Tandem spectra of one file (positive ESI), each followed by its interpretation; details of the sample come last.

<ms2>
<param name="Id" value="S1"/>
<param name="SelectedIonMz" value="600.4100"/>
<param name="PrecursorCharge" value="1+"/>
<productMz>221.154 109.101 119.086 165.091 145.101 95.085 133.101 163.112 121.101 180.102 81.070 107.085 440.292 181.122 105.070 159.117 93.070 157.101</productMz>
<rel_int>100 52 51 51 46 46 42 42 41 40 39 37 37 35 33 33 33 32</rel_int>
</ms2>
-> Low-mass fragments fit 159.117 C12H15+, 157.101 C12H13+, 145.101 C11H13+, 133.101 C10H13+, 119.086 C9H11+, 109.101 C8H13+, 107.085 C8H11+, 105.070 C8H9+, 95.085 C7H11+, 93.070 C7H9+, 81.070 C6H9+. Ranked ion formulas (unconfirmed): C32H58NO9+, score 0.34. RT 5.8 min.

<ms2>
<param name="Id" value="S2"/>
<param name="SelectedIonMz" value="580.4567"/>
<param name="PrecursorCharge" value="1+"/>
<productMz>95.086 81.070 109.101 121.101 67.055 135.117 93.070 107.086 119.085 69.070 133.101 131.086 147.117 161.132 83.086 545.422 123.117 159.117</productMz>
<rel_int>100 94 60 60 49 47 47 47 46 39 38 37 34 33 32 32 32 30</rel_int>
<label>"C7H11+" "C6H9+" "C8H13+" "" "C5H7+" "C10H15+" "C7H9+" "C8H11+" "C9H11+" "C5H9+" "C10H13+" "C10H11+" "C11H15+" "C12H17+" "C6H11+" "" "C9H15+" "C12H15+"</label>
</ms2>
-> Best ion formula, uncertain: C32H63NNaO6+. This ion alone may not settle the call. (p = 0.65). RT 5.8 min.

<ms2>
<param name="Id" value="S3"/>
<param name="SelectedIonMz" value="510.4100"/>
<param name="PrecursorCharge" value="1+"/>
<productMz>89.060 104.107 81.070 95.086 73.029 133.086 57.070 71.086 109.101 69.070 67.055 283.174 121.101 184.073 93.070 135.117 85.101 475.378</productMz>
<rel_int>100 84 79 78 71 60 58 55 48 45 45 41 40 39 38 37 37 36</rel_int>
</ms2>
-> Low-mass fragments fit 135.117 C10H15+, 109.101 C8H13+, 104.107 C5H14NO+, 95.086 C7H11+, 93.070 C7H9+, 89.060 C4H9O2+, 85.101 C6H13+, 81.070 C6H9+, 73.029 C3H5O2+, 71.086 C5H11+, 69.070 C5H9+, 67.055 C5H7+, 57.070 C4H9+. Possible markers: 104.107 (choline), 89.060 (polyethylene glycol unit). RT 5.8 min.

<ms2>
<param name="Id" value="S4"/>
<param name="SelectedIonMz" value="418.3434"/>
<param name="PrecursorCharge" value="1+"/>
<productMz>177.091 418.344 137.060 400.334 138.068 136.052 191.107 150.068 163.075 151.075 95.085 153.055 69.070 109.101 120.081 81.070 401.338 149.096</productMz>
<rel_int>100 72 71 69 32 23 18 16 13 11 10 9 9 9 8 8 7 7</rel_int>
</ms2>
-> Precursor loses H2O to 400.334. Ranked ion formulas (unconfirmed): C25H44N3O2+, score 0.84. Top candidate: [M+H]+ of C25H43N3O2. Assuming C25H44N3O2+: assigned ions: 400.334 C25H42N3O+, 191.107 C12H15O2+, 177.091 C11H13O2+, 163.075 C10H11O2+, 151.075 C9H11O2+, 149.096 C10H13O+, 137.060 C8H9O2+, 120.081 C8H10N+, 109.101 C8H13+, 95.085 C7H11+, 81.070 C6H9+, 69.070 C5H9+. RT 5.8 min.

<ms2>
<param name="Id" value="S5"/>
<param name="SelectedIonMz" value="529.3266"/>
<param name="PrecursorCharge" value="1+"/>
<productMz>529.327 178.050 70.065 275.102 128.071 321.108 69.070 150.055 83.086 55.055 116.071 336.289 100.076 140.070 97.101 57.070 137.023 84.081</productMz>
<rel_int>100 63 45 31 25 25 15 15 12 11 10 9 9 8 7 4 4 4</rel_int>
<label>"C30H45N2O6+ precursor" "C9H8NO3+" "C4H8N+" "C14H15N2O4+" "C6H10NO2+" "C15H17N2O6+" "C5H9+" "C8H8NO2+" "C6H11+" "C4H7+" "C5H10NO2+" "C21H38NO2+" "C5H10NO+" "C7H10NO2+" "C7H13+" "C4H9+" "C7H5O3+" "C5H10N+"</label>
</ms2>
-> Best ion formula, uncertain: C30H45N2O6+. (p = 0.70). RT 5.8 min.

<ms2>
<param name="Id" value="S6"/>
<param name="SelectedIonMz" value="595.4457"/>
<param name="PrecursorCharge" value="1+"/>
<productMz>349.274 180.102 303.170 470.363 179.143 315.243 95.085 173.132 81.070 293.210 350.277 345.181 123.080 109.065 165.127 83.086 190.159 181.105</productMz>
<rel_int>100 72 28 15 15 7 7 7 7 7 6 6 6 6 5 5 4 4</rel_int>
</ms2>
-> Low-mass fragments fit 173.132 C13H17+, 95.085 C7H11+, 83.086 C6H11+, 81.070 C6H9+. Ranked ion formulas (unconfirmed): C37H59N2O4+, score 0.18. RT 5.8 min.

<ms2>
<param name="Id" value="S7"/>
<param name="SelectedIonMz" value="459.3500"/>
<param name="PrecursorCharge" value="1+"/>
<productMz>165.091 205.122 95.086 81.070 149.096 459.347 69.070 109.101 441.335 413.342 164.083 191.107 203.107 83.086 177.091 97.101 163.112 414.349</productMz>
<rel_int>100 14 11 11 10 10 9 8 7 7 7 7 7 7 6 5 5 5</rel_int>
<label>"C10H13O2+" "C13H17O2+" "C7H11+" "C6H9+" "C10H13O+" "C29H47O4+ precursor" "C5H9+" "C8H13+" "C29H45O3+" "C28H45O2+" "" "C12H15O2+" "C13H15O2+" "C6H11+" "C11H13O2+" "C7H13+" "C11H15O+" ""</label>
</ms2>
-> C29H47O4+; most likely C29H46O4 as [M+H]+. No structure assigned. (p = 0.73). RT 5.8 min.
Structure candidates for C29H46O4 [M+H]+, most likely first: CC(=CCCC(C)CCCC(C)CCCC1(C)CCc2c(C)c(O)c(C)c(C)c2O1)C(=O)O (in silico) (14%) | Cc1c(C)c2c(c(C=O)c1O)CCC(C)(C(=O)CCC(C)CCCC(C)CCCC(C)C)O2 (10%) | not listed (76%)

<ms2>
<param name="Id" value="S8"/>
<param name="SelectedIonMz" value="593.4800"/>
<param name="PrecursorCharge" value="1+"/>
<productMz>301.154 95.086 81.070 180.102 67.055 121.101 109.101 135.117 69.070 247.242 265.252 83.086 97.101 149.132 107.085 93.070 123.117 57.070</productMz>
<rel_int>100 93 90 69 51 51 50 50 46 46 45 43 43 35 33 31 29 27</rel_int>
<label>"" "C7H11+" "C6H9+" "" "C5H7+" "" "C8H13+" "C10H15+" "C5H9+" "C18H31+" "C18H33O+" "C6H11+" "C7H13+" "C11H17+" "C8H11+" "C7H9+" "C9H15+" "C4H9+"</label>
</ms2>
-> Best ion formula, uncertain: C36H65O6+. This scan alone may not settle the call. (p = 0.75). RT 5.8 min.

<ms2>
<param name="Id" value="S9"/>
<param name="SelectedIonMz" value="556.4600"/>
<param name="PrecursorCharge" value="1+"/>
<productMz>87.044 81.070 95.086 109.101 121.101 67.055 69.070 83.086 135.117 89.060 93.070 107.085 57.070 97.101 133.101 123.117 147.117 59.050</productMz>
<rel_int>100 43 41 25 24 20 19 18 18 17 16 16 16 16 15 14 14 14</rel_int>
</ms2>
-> Low-mass fragments fit 147.117 C11H15+, 135.117 C10H15+, 133.101 C10H13+, 123.117 C9H15+, 109.101 C8H13+, 107.085 C8H11+, 97.101 C7H13+, 95.086 C7H11+, 93.070 C7H9+, 89.060 C4H9O2+, 87.044 C4H7O2+, 83.086 C6H11+, 81.070 C6H9+, 69.070 C5H9+, 67.055 C5H7+, 59.050 C3H7O+, 57.070 C4H9+. Possible markers: 89.060 (polyethylene glycol unit). RT 5.8 min.

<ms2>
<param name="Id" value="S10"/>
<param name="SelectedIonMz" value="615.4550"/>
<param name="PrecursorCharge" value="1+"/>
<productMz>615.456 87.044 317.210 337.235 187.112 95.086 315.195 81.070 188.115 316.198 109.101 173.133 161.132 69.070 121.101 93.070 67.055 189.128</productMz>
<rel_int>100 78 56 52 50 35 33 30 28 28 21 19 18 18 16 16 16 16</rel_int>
<label>"C36H64NaO6+ precursor" "C4H7O2+" "" "C18H34NaO4+" "C13H15O+" "C7H11+" "" "C6H9+" "" "" "C8H13+" "C13H17+" "C12H17+" "C5H9+" "" "C7H9+" "C5H7+" "C13H17O+"</label>
</ms2>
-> Best ion formula, uncertain: C36H64NaO6+. This scan alone may not settle the call. (p = 0.58). RT 5.8 min.

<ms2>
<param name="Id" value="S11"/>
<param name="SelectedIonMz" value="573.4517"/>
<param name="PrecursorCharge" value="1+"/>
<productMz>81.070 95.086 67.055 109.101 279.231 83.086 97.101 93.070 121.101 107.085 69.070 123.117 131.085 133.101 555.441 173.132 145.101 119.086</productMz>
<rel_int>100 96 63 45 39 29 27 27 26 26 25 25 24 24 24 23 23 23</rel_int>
<label>"C6H9+" "C7H11+" "C5H7+" "C8H13+" "" "C6H11+" "C7H13+" "C7H9+" "" "C8H11+" "C5H9+" "C9H15+" "C10H11+" "C10H13+" "C34H60NaO4+" "C13H17+" "C11H13+" "C9H11+"</label>
</ms2>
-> Best ion formula, uncertain: C34H62NaO5+. This spectrum alone may not be enough to confirm it. (p = 0.69). RT 5.8 min.

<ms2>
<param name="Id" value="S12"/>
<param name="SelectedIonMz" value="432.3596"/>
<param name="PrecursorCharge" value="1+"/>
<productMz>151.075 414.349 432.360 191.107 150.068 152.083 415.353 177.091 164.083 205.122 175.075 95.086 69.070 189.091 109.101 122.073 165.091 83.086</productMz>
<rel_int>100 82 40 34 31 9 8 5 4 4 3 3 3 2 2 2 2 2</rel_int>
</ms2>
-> Precursor loses H2O to 414.349. Ranked ion formulas (unconfirmed): C26H46N3O2+, score 0.73. Top candidate: [M+H]+ of C26H45N3O2. Assuming C26H46N3O2+: assigned ions: 414.349 C26H44N3O+, 191.107 C12H15O2+, 177.091 C11H13O2+, 151.075 C9H11O2+. RT 5.9 min.

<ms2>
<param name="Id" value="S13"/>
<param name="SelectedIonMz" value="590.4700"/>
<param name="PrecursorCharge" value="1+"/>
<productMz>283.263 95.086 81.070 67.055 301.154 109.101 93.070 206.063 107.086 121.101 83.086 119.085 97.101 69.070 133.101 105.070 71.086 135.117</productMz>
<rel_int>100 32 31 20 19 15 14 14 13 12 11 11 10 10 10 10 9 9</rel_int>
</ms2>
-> Low-mass fragments fit 135.117 C10H15+, 133.101 C10H13+, 119.085 C9H11+, 109.101 C8H13+, 107.086 C8H11+, 105.070 C8H9+, 97.101 C7H13+, 95.086 C7H11+, 93.070 C7H9+, 83.086 C6H11+, 81.070 C6H9+, 71.086 C5H11+, 69.070 C5H9+, 67.055 C5H7+. RT 5.9 min.

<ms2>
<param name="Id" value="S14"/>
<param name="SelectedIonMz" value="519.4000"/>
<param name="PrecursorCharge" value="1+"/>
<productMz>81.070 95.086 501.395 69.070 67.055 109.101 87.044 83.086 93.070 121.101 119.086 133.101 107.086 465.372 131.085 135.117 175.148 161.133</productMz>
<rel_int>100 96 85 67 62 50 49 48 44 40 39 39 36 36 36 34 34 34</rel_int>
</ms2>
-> Precursor loses 3 H2O to 465.372. Low-mass fragments fit 161.133 C12H17+, 135.117 C10H15+, 133.101 C10H13+, 131.085 C10H11+, 119.086 C9H11+, 109.101 C8H13+, 107.086 C8H11+, 95.086 C7H11+, 93.070 C7H9+, 87.044 C4H7O2+, 83.086 C6H11+, 81.070 C6H9+, 69.070 C5H9+, 67.055 C5H7+. Ranked ion formulas (unconfirmed): C32H55O5+, score 0.25. RT 5.9 min.

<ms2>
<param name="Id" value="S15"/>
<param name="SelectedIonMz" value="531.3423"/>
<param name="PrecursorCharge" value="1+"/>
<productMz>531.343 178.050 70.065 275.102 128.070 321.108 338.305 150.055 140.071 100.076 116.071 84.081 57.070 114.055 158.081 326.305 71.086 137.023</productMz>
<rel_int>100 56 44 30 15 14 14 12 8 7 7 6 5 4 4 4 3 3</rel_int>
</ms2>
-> Low-mass fragments fit 116.071 C5H10NO2+, 114.055 C5H8NO2+, 84.081 C5H10N+, 71.086 C5H11+, 70.065 C4H8N+, 57.070 C4H9+. Possible markers: 70.065 (proline immonium). Ranked ion formulas (unconfirmed): C30H47N2O6+, score 0.21. RT 5.9 min.

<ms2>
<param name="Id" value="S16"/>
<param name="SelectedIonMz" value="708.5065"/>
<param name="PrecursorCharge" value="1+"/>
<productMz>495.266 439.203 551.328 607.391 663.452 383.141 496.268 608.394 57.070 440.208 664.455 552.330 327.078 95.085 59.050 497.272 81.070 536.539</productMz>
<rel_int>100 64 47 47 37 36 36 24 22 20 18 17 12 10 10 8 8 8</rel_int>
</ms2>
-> Precursor loses C2H7N to 663.452. Low-mass fragments fit 95.085 C7H11+, 81.070 C6H9+, 59.050 C3H7O+, 57.070 C4H9+. Ranked ion formulas (unconfirmed): C37H76NO7P2+, score 0.12. RT 5.9 min.

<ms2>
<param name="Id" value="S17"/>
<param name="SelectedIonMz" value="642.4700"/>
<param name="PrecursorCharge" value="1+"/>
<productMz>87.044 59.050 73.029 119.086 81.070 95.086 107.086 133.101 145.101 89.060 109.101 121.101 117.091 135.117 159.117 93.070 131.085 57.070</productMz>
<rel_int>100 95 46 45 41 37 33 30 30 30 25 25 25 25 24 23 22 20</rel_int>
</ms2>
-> Low-mass fragments fit 159.117 C12H15+, 145.101 C11H13+, 135.117 C10H15+, 133.101 C10H13+, 131.085 C10H11+, 119.086 C9H11+, 109.101 C8H13+, 107.086 C8H11+, 95.086 C7H11+, 93.070 C7H9+, 89.060 C4H9O2+, 87.044 C4H7O2+, 81.070 C6H9+, 73.029 C3H5O2+, 59.050 C3H7O+, 57.070 C4H9+. Possible markers: 89.060 (polyethylene glycol unit). RT 5.9 min.

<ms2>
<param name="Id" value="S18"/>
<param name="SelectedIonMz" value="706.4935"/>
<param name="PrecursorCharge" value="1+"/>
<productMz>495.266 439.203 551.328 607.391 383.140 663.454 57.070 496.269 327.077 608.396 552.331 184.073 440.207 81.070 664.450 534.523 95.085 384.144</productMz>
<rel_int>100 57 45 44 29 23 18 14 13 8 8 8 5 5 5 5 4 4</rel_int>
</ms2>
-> Low-mass fragments fit 81.070 C6H9+, 57.070 C4H9+. Ranked ion formulas (unconfirmed): C37H74NO7P2+, score 0.15. RT 5.9 min.

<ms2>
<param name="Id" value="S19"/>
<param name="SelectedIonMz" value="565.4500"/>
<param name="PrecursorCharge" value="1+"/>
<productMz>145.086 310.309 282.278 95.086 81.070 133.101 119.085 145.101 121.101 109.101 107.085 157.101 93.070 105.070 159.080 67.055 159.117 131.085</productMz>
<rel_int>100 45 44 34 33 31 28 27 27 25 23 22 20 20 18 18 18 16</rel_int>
<label>"C7H13O3+" "" "" "C7H11+" "C6H9+" "C10H13+" "C9H11+" "C11H13+" "" "C8H13+" "C8H11+" "C12H13+" "C7H9+" "C8H9+" "C11H11O+" "C5H7+" "C12H15+" "C10H11+"</label>
</ms2>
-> Best ion formula, uncertain: C34H61O6+. This ion alone may not settle the call. (p = 0.75). RT 5.9 min.

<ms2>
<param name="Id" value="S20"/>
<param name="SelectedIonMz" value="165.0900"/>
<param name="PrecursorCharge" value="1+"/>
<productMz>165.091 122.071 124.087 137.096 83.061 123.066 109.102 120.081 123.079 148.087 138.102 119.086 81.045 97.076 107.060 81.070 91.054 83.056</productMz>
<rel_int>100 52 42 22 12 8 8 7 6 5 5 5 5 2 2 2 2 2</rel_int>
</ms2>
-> Precursor loses CO to 137.096, C2H2O to 123.079. Low-mass fragments fit 120.081 C8H10N+, 119.086 C9H11+, 109.102 C8H13+. RT 6.0 min.

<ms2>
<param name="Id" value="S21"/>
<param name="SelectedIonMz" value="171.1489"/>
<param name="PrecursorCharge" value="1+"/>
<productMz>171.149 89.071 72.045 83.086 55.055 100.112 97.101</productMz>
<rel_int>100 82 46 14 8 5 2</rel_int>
<label>"C9H19N2O+ precursor" "C3H9N2O+" "C3H6NO+" "C6H11+" "C4H7+" "C6H14N+" ""</label>
</ms2>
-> C9H19N2O+; most likely C9H18N2O as [M+H]+. No structure assigned. (p = 0.89). RT 6.0 min.
Structure candidates for C9H18N2O [M+H]+, most likely first: 3-Cyclohexyl-1,1-dimethylurea, CN(C)C(=O)NC1CCCCC1 (28%) | not listed (72%)

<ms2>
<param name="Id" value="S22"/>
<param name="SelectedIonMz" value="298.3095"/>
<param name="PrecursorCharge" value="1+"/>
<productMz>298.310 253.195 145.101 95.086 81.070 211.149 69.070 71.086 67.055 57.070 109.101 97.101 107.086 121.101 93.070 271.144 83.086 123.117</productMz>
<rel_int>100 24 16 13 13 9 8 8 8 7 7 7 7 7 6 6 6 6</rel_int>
<label>"C19H40NO+ precursor" "" "" "C7H11+" "C6H9+" "" "C5H9+" "C5H11+" "C5H7+" "C4H9+" "C8H13+" "C7H13+" "C8H11+" "" "C7H9+" "" "C6H11+" "C9H15+"</label>
</ms2>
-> C19H40NO+; most likely C19H39NO as [M+H]+. No structure assigned. This scan alone may not settle the call. (p = 0.75). RT 6.0 min.
Structure candidates for C19H39NO [M+H]+, most likely first: nonadecanamide, CCCCCCCCCCCCCCCCCCC(N)=O (43%) | not listed (57%)

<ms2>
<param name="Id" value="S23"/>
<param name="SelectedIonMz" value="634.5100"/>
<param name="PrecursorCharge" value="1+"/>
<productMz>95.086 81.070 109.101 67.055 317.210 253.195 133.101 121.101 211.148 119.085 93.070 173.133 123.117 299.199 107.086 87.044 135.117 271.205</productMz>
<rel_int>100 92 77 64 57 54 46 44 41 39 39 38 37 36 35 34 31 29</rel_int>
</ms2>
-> Low-mass fragments fit 173.133 C13H17+, 135.117 C10H15+, 133.101 C10H13+, 123.117 C9H15+, 119.085 C9H11+, 109.101 C8H13+, 107.086 C8H11+, 95.086 C7H11+, 93.070 C7H9+, 87.044 C4H7O2+, 81.070 C6H9+, 67.055 C5H7+. Ranked ion formulas (unconfirmed): C35H72NO6S+, score 0.12. RT 6.0 min.

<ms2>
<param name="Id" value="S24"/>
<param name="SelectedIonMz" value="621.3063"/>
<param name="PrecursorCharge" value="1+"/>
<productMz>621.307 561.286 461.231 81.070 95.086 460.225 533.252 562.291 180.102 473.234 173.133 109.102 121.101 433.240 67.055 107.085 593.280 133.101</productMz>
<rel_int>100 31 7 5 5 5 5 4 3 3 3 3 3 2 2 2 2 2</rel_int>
<label>"C37H41N4O5+ precursor" "C35H37N4O3+" "" "C6H9+" "C7H11+" "" "C33H33N4O3+" "" "C10H14NO2+" "" "C13H17+" "C8H13+" "" "" "C5H7+" "C8H11+" "C35H37N4O5+" "C10H13+"</label>
</ms2>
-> C37H41N4O5+; most likely C37H40N4O5 as [M+H]+. No structure assigned. (p = 0.75). RT 6.0 min.
Structure candidates for C37H40N4O5 [M+H]+, most likely first: C=Cc1c(C)c2cc3nc(c4c5[nH]c(cc6nc(cc1[nH]2)C(C)=C6CC)c(C)c5C(=C)C4(O)C(=O)OC)C(CCC(=O)OCC)C3 (7%) | CCC1=C(C)C2=NC1=CC1=C(C)C3=C(O)CC(=C4NC(=CC5=NC(=C2)C(C=CCOC(C)=O)=C5C)C(C)C4CCC(=O)OC)C3=N1 (6%) | not listed (87%)

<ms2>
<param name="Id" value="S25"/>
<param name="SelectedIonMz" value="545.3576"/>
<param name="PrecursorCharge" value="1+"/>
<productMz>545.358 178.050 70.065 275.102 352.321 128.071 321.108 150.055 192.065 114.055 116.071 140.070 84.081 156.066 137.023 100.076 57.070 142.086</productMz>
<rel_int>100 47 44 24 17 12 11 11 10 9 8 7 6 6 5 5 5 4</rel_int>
<label>"C31H49N2O6+ precursor" "C9H8NO3+" "C4H8N+" "C14H15N2O4+" "C22H42NO2+" "C6H10NO2+" "C15H17N2O6+" "C8H8NO2+" "C10H10NO3+" "C5H8NO2+" "C5H10NO2+" "C7H10NO2+" "C5H10N+" "C7H10NO3+" "C7H5O3+" "C5H10NO+" "C4H9+" "C7H12NO2+"</label>
</ms2>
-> Best ion formula, uncertain: C31H49N2O6+. (p = 0.53). RT 6.0 min.

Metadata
Organism: Homo sapiens
Instrument: Q Exactive
This injection: extract: ethanol-water (9:1); clinical group: healthy; method: C18 positive ESI, Q Exactive; material: feces
Dataset: Amerindians UrbanizationGradient
Keywords: feces, urine, skin, urban
